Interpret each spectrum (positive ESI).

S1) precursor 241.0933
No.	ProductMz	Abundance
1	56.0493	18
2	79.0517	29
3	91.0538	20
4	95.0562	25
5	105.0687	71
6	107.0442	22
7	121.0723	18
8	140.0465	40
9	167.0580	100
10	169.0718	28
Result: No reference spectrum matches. No formula scored well. Fragments with one fitting formula: 56.0493 C3H6N+. Elutes at 1.7 min.

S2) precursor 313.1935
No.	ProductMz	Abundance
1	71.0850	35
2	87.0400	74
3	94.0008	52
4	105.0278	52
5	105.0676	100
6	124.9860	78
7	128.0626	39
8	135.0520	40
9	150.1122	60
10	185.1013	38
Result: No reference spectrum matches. No formula scored well. Fragments with one fitting formula: 150.1122 C6H16NO3+, 71.0850 C5H11+. Elutes at 1.8 min.

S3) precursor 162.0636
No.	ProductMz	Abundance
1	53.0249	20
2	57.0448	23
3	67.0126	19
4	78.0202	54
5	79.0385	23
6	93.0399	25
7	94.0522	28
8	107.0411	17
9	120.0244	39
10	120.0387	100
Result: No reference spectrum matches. No formula scored well. Fragments with one fitting formula: 57.0448 C2H5N2+. Elutes at 0.9 min.

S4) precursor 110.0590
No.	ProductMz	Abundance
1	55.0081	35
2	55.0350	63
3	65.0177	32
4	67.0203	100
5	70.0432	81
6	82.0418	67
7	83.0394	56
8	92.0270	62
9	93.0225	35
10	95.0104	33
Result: Best ion formula, uncertain: C6H8NO+. A better scan would help confirm this. Elutes at 0.5 min.

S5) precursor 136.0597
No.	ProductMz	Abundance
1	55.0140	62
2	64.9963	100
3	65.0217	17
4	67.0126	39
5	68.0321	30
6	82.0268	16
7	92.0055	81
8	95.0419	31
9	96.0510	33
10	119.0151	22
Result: Best ion formula, uncertain: C5H6N5+. A better scan would help confirm this. Some main peaks are unassigned, so the spectrum may be mixed. Elutes at 0.4 min.

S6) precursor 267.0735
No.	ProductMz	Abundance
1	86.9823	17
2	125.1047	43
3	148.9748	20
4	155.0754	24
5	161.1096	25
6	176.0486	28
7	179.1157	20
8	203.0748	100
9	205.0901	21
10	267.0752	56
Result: Best ion formula, uncertain: C10H16N2NaO3S+. A better scan would help confirm this. Elutes at 0.5 min.
Assigned peaks: 267.0752: C10H16N2NaO3S+ precursor; 203.0748: C9H15O3S+ (CHN2Na lost); 176.0486: C8H11NNaS+ (C2H5NO3 lost); 86.9823: C4NaO+ (C6H16N2O2S lost)
Possible structures for C10H16N2O3S [M+Na]+ (probability): 22% Cyclo(L-Pro-OMet), C[S+]([O-])CCC1NC(=O)C2CCCN2C1=O; 78% something else

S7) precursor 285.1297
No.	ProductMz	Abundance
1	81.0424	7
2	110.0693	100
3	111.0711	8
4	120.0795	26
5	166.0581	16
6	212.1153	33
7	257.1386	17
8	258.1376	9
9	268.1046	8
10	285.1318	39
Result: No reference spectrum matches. No formula scored well. Elutes at 0.7 min.

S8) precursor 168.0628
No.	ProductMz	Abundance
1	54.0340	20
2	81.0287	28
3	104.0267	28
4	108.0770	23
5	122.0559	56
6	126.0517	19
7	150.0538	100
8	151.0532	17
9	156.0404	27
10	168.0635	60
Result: Best ion formula, uncertain: C6H11NNaO3+. A better scan would help confirm this. Elutes at 1.6 min.

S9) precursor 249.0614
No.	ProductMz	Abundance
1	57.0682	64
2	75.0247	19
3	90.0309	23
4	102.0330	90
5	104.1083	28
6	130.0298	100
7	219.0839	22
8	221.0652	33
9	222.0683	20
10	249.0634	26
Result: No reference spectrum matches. No formula scored well. Mass differences fit CO to 221.0652. Fragments with one fitting formula: 57.0682 C4H9+. Elutes at 1.9 min.

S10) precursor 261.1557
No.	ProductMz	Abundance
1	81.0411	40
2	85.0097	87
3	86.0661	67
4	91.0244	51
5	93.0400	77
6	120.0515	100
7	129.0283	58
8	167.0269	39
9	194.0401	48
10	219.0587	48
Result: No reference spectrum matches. No formula scored well. Elutes at 1.5 min.

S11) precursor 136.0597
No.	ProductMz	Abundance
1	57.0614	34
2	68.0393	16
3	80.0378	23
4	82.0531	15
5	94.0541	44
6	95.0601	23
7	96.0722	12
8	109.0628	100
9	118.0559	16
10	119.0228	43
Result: Best ion formula, uncertain: C5H6N5+. A better scan would help confirm this. Elutes at 1.2 min.

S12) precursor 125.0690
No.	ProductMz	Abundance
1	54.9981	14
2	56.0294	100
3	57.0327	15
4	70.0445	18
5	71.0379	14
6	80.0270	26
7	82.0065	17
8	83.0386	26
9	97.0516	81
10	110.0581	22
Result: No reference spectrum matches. No formula scored well. Mass differences fit 3 H2O to 71.0379. Elutes at 0.7 min.

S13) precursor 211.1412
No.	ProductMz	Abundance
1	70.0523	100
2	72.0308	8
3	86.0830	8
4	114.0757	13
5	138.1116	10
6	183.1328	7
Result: Likely formula C11H18N2O2 ([M+H]+, ion C11H19N2O2+). A better scan would help confirm this. Elutes at 1.1 min.

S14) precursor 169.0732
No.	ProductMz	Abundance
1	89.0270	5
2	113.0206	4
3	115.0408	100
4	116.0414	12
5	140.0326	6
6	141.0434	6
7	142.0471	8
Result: Tentatively Dimethylbenzimidazole, Cc1cc2nc[nH]c2cc1C (C9H10N2, [M+Na]+). Likely class: Benzimidazoles. This ion alone may not settle the call. Elutes at 1.1 min.
Assigned peaks: 141.0434: C7H6N2Na+ (C2H4 lost)

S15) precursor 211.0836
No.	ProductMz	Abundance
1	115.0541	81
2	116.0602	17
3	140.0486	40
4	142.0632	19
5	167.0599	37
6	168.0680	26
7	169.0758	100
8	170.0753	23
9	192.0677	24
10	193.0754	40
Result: Likely formula C13H10N2O ([M+H]+, ion C13H11N2O+). Elutes at 2.0 min.
Assigned peaks: 193.0754: C13H9N2+ (H2O lost); 169.0758: C11H9N2+ (C2H2O lost); 167.0599: C11H7N2+ (C2H4O lost); 142.0632: C10H8N+ (C3H3NO lost); 140.0486: C10H6N+ (C3H5NO lost); 115.0541: C9H7+ (C4H4N2O lost)

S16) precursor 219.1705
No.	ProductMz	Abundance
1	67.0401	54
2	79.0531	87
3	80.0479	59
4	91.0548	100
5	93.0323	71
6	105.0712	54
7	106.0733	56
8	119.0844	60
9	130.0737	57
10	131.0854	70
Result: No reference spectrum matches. No formula scored well. Elutes at 1.8 min.

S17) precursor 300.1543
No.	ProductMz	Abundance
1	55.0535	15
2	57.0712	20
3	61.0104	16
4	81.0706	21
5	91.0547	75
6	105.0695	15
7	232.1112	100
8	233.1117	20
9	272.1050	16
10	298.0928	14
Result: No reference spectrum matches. No formula scored well. Fragments with one fitting formula: 91.0547 C7H7+, 81.0706 C6H9+, 57.0712 C4H9+, 55.0535 C4H7+. Commonly read as 91.0547 (benzyl or tropylium), though other structures fit. Elutes at 2.1 min.

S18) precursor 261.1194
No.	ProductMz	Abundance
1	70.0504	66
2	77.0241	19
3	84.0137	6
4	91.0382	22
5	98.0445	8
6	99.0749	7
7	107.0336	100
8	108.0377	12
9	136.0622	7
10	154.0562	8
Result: Best ion formula, uncertain: C14H17N2O3+. A better scan would help confirm this. Some main peaks are unassigned, so the spectrum may be mixed. Elutes at 1.0 min.

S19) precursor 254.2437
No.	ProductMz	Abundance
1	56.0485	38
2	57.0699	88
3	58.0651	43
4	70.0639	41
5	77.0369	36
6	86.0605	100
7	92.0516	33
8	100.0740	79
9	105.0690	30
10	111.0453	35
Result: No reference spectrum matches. No formula scored well. Elutes at 2.0 min.

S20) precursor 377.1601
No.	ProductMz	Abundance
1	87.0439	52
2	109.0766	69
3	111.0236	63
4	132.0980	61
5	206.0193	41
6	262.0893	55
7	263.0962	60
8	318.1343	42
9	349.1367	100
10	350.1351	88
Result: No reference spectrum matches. No formula scored well. Fragments with one fitting formula: 109.0766 C6H9N2+, 87.0439 C4H7O2+. Elutes at 1.9 min.

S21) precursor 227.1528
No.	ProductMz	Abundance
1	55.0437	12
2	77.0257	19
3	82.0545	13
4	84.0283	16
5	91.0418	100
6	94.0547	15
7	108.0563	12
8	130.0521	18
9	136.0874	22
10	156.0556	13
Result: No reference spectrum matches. Tentative formulas, best first: C15H19N2+, score 0.41. Elutes at 1.4 min.

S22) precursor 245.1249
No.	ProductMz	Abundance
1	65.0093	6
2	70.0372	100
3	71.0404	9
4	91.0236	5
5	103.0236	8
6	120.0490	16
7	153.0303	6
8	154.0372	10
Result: Best ion formula, uncertain: C14H17N2O2+. A better scan would help confirm this. Some main peaks are unassigned, so the spectrum may be mixed. Elutes at 1.2 min.

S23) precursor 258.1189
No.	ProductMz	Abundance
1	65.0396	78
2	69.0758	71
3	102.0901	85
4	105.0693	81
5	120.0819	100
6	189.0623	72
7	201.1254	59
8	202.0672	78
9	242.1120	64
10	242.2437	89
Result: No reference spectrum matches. No formula scored well. Fragments with one fitting formula: 65.0396 C5H5+. Elutes at 1.8 min.

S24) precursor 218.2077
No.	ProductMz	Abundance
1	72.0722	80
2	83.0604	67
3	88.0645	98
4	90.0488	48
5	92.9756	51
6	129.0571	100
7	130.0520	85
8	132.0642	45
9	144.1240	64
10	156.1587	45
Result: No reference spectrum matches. No formula scored well. Elutes at 1.4 min.

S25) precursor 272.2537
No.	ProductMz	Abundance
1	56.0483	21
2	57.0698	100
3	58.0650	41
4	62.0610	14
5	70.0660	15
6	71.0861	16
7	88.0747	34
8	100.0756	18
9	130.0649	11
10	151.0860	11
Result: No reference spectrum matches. No formula scored well. Fragments with one fitting formula: 71.0861 C5H11+, 70.0660 C4H8N+, 62.0610 C2H8NO+, 58.0650 C3H8N+, 57.0698 C4H9+, 56.0483 C3H6N+. Commonly read as 70.0660 (proline immonium), though other structures fit. Elutes at 2.0 min.

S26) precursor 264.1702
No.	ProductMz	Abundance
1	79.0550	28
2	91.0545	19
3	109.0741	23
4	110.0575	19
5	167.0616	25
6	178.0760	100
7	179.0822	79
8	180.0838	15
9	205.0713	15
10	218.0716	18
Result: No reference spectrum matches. Tentative formulas, best first: C12H27NO3P+, score 0.17. Fragments with one fitting formula: 91.0545 C7H7+, 79.0550 C6H7+. Commonly read as 91.0545 (benzyl or tropylium), though other structures fit. Elutes at 1.6 min.

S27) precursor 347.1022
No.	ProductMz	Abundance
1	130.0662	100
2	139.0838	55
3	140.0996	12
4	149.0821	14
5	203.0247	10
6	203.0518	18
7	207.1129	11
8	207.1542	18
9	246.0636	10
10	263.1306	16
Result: Best ion formula, uncertain: C20H16ClN4+. A better scan would help confirm this. Elutes at 1.2 min.
Assigned peaks: 263.1306: C16H15N4+ (C4HCl lost); 130.0662: C9H8N+

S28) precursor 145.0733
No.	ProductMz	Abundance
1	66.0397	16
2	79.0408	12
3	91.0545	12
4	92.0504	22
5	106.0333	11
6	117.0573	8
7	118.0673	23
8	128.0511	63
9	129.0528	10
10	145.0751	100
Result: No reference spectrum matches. No formula scored well. Fragments with one fitting formula: 91.0545 C7H7+. Commonly read as 91.0545 (benzyl or tropylium), though other structures fit. Elutes at 1.6 min.

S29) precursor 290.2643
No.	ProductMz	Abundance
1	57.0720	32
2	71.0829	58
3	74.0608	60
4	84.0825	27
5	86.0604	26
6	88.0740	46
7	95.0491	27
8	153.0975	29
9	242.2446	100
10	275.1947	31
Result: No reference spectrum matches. No formula scored well. Fragments with one fitting formula: 88.0740 C4H10NO+, 86.0604 C4H8NO+, 74.0608 C3H8NO+. Elutes at 2.0 min.

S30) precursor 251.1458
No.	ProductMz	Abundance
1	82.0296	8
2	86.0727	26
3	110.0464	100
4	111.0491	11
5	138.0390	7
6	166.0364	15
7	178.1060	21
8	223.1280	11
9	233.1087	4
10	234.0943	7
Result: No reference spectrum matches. No formula scored well. Elutes at 0.5 min.

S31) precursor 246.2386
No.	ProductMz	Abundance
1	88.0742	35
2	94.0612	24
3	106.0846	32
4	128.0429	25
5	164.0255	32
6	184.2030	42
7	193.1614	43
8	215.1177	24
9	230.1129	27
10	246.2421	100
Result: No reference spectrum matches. No formula scored well. Fragments with one fitting formula: 106.0846 C4H12NO2+. Elutes at 1.7 min.

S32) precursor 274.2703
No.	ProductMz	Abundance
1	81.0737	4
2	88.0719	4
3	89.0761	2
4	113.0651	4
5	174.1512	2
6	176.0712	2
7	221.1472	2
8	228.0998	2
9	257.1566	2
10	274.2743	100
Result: The ion is C16H36NO2+. A better scan would help confirm this. Elutes at 2.1 min.

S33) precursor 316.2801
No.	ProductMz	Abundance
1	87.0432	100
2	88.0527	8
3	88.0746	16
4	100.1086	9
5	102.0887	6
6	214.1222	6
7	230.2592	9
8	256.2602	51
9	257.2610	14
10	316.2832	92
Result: The ion is C18H38NO3+. A better scan would help confirm this. Elutes at 2.1 min.
Assigned peaks: 316.2832: C18H38NO3+ precursor; 256.2602: C16H34NO+ (C2H4O2 lost); 88.0746: C4H10NO+; 87.0432: C4H7O2+

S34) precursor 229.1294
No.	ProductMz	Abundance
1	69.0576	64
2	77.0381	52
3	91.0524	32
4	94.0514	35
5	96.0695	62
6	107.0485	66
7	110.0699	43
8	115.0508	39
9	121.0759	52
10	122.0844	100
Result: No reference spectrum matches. No formula scored well. Elutes at 1.6 min.

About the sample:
Source: Antarctic bacteria
Instrument: Agilent QTOF
Study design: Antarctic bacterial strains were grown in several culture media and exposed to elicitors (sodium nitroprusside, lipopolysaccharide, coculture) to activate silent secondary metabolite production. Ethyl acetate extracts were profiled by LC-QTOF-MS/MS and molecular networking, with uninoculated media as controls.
Treatment: untreated control
Medium: YES
Project: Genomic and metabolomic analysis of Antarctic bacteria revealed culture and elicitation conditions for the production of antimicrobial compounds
